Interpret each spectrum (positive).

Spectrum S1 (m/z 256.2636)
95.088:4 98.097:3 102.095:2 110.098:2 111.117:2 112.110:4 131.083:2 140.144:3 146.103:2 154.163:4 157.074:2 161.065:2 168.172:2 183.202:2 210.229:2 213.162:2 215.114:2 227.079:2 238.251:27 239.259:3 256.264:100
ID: Ion C16H34NO+, likely [M+H]+ of C16H33NO; structure open. RT 8.0 min.

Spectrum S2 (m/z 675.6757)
95.088:8 97.102:7[C7H13+] 100.078:5 109.100:8 111.118:6[C8H15+] 121.105:8 135.116:6 137.133:6[C10H17+] 149.131:5 156.140:6[C9H18NO+] 163.148:7[C12H19+] 184.164:5 212.198:5 254.248:7[C16H32NO+] 303.305:24[C22H39+] 321.317:26[C22H41O+] 322.316:8 338.341:100[C22H44NO+] 339.343:21 340.392:27 341.396:5 357.200:14
ID: Best ion formula, uncertain: C44H87N2O2+. Estimated probability 0.79. RT 8.4 min.

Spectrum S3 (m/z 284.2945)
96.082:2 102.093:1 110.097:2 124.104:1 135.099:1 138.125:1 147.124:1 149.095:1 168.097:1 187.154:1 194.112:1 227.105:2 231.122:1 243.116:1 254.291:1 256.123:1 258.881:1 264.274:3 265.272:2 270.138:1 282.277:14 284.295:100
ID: The ion is C18H38NO+. A better scan would help confirm this. RT 8.1 min.

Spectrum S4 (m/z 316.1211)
105.071:4 107.051:17 108.056:3 119.085:8[C9H11+] 123.080:5 126.010:3 135.081:5[C9H11O+] 135.117:3 141.025:4 154.017:18[C6H5ClN3+ (*n1nc2ccc(Cl)cc2n1)] 156.016:3 163.112:6[C11H15O+ (*c1cc(C)cc(C(C)(C)C)c1O)] 196.075:2 197.084:18[C10H14ClN2+] 217.030:4 260.059:100[C13H11ClN3O+ (*c1cc(C)cc(-n2nc3ccc(Cl)cc3n2)c1O)] 261.060:15 262.056:30 272.059:2 300.091:13[C16H15ClN3O+] 302.084:4 316.120:86[C17H19ClN3O+ precursor]
ID: Likely Bumetrizole, Cc1cc(-n2nc3ccc(Cl)cc3n2)c(O)c(C(C)(C)C)c1 (C17H18ClN3O, [M+H]+). Class: Azoles. Estimated probability 0.88. RT 8.2 min.
Ranked candidates for C17H18ClN3O [M+H]+: Bumetrizole, Cc1cc(-n2nc3ccc(Cl)cc3n2)c(O)c(C(C)(C)C)c1 0.88; something else 0.12

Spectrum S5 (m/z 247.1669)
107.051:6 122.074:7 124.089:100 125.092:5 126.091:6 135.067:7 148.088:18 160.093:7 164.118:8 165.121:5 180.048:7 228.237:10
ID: Best ion formula, uncertain: C12H19N6+. A better scan would help confirm this. Much of the strong signal is not assigned to this ion. RT 8.2 min.

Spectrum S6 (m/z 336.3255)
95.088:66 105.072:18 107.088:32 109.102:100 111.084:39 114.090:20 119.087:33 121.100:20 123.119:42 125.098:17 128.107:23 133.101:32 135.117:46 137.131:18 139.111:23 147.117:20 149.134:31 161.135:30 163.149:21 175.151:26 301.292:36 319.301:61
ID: Best ion formula, uncertain: C22H42NO+. A better scan would help confirm this. RT 8.0 min.

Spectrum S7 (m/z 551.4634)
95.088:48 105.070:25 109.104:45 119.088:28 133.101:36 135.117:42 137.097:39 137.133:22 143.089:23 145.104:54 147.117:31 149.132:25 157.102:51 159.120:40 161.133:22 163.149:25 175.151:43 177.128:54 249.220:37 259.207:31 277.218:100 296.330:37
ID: By mass alone: 163.149 C12H19+, 161.133 C12H17+, 157.102 C12H13+, 149.132 C11H17+, 147.117 C11H15+, 137.133 C10H17+, 137.097 C9H13O+, 133.101 C10H13+, 105.070 C8H9+. No formula scored well. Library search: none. RT 8.6 min.

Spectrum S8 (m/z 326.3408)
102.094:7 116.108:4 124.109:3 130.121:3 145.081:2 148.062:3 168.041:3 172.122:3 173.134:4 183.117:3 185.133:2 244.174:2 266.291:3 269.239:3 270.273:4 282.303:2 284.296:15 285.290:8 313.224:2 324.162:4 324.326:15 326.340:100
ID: Best ion formula, uncertain: C21H44NO+. RT 8.6 min.

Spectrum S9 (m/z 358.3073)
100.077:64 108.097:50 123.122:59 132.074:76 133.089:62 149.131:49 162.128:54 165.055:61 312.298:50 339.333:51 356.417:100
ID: Best ion formula, uncertain: C22H41NNaO+. Another ion of the same compound would help confirm this. RT 8.0 min.

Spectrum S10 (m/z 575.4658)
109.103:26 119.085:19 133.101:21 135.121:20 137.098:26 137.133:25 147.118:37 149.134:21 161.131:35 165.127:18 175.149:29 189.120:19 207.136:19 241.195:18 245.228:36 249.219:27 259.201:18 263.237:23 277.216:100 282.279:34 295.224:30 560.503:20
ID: Best ion formula, uncertain: C36H63O5+. A better scan would help confirm this. RT 8.1 min.

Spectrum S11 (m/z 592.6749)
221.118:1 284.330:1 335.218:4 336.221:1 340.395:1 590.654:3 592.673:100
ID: Best ion formula, uncertain: C41H86N+. RT 8.5 min.

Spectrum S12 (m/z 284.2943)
95.088:2 96.083:1 97.103:3 98.098:3[C6H12N+] 99.103:1 112.116:3 126.127:1 140.146:1 141.141:1 154.159:1[C10H20N+] 168.170:1 173.037:1 210.224:1 224.237:1 225.241:1 238.251:1 252.267:2 253.276:1 264.267:1 266.286:20[C18H36N+] 267.286:2 284.294:100[C18H38NO+ precursor]
ID: Ion C18H38NO+, likely [M+H]+ of C18H37NO; structure open. A better scan would help confirm this. Estimated probability 0.85. RT 8.5 min.

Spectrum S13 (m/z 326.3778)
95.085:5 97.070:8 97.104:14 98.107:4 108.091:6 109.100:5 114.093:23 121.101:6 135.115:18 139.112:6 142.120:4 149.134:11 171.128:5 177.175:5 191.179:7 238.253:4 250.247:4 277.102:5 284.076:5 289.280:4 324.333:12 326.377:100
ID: Best ion formula, uncertain: C22H48N+. A better scan would help confirm this. RT 8.1 min.

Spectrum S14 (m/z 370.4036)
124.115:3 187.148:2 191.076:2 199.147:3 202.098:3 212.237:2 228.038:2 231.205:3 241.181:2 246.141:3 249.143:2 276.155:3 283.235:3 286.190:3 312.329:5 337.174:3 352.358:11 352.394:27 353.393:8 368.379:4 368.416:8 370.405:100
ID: Best ion formula, uncertain: C24H52NO+. RT 8.4 min.

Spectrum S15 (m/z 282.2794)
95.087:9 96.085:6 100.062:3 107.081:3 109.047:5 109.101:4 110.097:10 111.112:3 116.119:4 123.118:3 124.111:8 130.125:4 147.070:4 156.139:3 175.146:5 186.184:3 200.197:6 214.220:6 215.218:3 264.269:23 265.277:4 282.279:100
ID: The ion is C18H36NO+. RT 8.1 min.

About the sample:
Study organism: Trachymyrmex septentrionalis
MS platform: maXis
Material: corn flour
Method: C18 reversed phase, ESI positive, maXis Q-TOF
Extract: dichloromethane:methanol 2:1
Dataset: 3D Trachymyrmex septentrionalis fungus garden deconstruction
Keywords: Trachymyrmex septentrionalis, Fungus garden
